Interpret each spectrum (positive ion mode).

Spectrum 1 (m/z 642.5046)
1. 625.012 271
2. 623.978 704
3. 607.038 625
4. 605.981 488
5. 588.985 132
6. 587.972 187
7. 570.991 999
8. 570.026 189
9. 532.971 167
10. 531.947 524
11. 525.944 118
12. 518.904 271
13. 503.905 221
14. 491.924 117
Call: Reads as inorganic or metal-containing ion. Estimated probability 0.65. Elutes at 4.9 min.

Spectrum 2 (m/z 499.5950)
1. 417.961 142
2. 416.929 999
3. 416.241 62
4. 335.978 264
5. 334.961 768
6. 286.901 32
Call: Reads as inorganic or metal-containing ion. Estimated probability 0.65. Elutes at 11.3 min.

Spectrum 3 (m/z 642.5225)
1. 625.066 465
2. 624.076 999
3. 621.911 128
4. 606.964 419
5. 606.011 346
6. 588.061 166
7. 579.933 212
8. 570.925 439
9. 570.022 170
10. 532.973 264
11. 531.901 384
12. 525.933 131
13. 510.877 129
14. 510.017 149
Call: Reads as inorganic or metal-containing ion. Estimated probability 0.65. Elutes at 5.0 min.

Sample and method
Species: Fungi
Mass spectrometer: amaZon X
Preparation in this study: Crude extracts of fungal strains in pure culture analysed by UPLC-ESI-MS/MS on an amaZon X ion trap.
Setting: root endosphere isolate
Method: UPLC-ESI-MS/MS, amaZon X
Material: crude extract of pure fungal culture
Data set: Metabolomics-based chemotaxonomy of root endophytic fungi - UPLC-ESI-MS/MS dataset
